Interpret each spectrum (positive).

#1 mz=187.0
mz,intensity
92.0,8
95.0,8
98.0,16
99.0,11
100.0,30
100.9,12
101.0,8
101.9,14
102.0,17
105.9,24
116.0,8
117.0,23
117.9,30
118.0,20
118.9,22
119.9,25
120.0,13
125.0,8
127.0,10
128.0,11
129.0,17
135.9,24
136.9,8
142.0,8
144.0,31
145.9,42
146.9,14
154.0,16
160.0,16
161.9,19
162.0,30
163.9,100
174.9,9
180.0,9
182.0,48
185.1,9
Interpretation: Reads as inorganic or metal-containing ion. (p = 0.80). RT = 10.0 min

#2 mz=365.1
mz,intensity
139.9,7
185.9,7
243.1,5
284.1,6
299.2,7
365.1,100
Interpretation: The ion is C20H22NaO5+. Another ion of the same compound would help confirm this. RT = 7.5 min

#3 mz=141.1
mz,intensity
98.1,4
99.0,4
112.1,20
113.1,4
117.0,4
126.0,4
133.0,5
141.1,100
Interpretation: Best ion formula, uncertain: C6H13N4+. A better scan would help confirm this. RT = 8.5 min

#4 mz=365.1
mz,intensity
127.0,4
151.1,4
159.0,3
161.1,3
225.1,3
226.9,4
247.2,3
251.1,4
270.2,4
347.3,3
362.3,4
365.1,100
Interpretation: Best ion formula, uncertain: C20H22NaO5+. A better scan would help confirm this. RT = 9.4 min

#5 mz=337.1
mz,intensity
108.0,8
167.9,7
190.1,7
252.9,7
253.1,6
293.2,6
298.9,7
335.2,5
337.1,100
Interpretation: Best ion formula, uncertain: C18H18NaO5+. Another ion of the same compound would help confirm this. RT = 8.3 min

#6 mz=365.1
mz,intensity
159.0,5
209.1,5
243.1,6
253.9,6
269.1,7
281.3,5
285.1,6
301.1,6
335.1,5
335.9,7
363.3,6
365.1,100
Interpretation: Best ion formula, uncertain: C20H22NaO5+. Another ion of the same compound would help confirm this. RT = 4.8 min

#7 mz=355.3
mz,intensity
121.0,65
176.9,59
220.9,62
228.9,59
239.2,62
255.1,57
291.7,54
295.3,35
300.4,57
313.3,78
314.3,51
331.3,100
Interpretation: Best ion formula, uncertain: C21H39O4+. A better scan would help confirm this. RT = 7.0 min

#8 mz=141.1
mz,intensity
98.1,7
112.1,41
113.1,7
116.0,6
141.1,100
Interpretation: Tentatively Methenamine, C1N2CN3CN1CN(C2)C3 (C6H12N4, [M+H]+). (p = 0.61). RT = 9.4 min.
Structure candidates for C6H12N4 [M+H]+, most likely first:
0.61 Methenamine, C1N2CN3CN1CN(C2)C3
0.07 1,3,5-triazatricyclo[3.3.1.03,7]nonan-7-amine, NC12CN3CN(CN1C3)C2
0.04 1,3,5,7-tetrazatricyclo[5.1.1.13,5]decane, C1N2CN1CN1CN(C1)C2
0.28 something else

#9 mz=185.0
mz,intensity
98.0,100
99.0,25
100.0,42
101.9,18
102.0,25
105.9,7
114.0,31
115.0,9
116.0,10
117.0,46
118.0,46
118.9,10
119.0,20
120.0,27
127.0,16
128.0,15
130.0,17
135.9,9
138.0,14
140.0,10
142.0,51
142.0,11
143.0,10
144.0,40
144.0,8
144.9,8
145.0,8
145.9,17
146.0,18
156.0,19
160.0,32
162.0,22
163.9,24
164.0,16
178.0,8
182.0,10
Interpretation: Reads as inorganic or metal-containing ion. (p = 0.80). RT = 9.9 min

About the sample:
Organism or sample type: Homo sapiens
MS platform: maXis
Run details: material: skin swab
Study: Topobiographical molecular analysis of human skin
